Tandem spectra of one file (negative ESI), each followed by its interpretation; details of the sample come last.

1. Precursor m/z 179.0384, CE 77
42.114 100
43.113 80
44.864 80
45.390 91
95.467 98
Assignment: Composition C6H11O4S-; not identified further. This scan alone may not settle the call. Some main peaks are unassigned, so the spectrum may be mixed. RT = 9.1 min

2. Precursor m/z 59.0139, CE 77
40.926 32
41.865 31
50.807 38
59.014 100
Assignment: Composition C2H3O2-; not identified further. This scan alone may not settle the call. Some main peaks are unassigned, so the spectrum may be mixed. RT = 9.2 min

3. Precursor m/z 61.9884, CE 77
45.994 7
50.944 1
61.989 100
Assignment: Composition NO3-; not identified further. May be an in-source fragment. RT = 9.2 min

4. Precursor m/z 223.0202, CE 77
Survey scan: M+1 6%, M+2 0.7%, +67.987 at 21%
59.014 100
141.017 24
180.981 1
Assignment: Likely salt cluster ion: C6H9O6Na2-. Estimated probability 0.97. RT = 9.2 min

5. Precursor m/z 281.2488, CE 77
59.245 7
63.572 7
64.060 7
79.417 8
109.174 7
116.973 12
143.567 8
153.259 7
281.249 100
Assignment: Composition C18H33O2-; not identified further. This scan alone may not settle the call. RT = 9.2 min

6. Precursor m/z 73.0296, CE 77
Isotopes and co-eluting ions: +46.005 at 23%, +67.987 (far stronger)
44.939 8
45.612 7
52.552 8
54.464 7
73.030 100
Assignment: Tentative composition C3H5O2-. This scan alone may not settle the call. RT = 9.1 min

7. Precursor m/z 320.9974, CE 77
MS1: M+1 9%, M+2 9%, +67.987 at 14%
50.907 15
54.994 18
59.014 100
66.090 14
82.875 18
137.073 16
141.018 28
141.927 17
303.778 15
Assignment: Likely salt cluster ion: C8H12O8Na2K-. This scan alone may not settle the call. Estimated probability 0.95. RT = 9.1 min

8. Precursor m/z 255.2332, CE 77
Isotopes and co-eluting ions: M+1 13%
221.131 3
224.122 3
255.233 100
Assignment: Tentative composition C16H31O2-. This scan alone may not settle the call. RT = 9.2 min

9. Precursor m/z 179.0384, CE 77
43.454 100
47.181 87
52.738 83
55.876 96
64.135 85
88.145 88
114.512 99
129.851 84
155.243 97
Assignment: Tentative composition C6H11O4S-. This scan alone may not settle the call. Some main peaks are unassigned, so the spectrum may be mixed. RT = 9.2 min

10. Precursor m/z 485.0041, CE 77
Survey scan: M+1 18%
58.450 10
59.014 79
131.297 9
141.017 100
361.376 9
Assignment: Likely salt cluster ion: C12H18O12Na4K-. This scan alone may not settle the call. Estimated probability 0.80. RT = 9.1 min

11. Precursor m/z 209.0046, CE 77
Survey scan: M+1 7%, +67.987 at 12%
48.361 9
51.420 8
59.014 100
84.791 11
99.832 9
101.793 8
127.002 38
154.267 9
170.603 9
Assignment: Likely salt cluster ion: C5H7O6Na2-. Estimated probability 0.97. RT = 9.2 min

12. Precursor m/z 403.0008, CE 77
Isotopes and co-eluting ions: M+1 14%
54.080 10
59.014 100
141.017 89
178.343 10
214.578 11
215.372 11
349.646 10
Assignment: Likely salt cluster ion: C8H15O12PNa3-. Estimated probability 0.96. RT = 9.1 min

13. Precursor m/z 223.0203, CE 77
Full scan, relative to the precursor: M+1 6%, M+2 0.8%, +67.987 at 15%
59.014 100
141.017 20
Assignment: Likely salt cluster ion: C6H9O6Na2-. Estimated probability 0.97. RT = 9.1 min

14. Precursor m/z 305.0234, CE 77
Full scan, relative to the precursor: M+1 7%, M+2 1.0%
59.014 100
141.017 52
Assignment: Likely salt cluster ion: C8H12O8Na3-. Estimated probability 0.97. RT = 9.2 min

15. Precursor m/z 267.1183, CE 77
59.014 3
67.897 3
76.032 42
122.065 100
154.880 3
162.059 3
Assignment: Ranked ion formulas (unconfirmed): C13H19N2O2S-, score 0.24. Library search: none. RT = 9.1 min

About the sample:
Source: Escherichia coli
Mass spectrometer: Thermo Orbitrap Exploris 240
Preparation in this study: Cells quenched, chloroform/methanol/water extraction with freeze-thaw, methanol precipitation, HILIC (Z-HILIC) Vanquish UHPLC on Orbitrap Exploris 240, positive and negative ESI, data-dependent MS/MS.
Dose: 4x MIC
Material: bacterial cell pellet
Time: 4 h
Strain: clinical isolate
Data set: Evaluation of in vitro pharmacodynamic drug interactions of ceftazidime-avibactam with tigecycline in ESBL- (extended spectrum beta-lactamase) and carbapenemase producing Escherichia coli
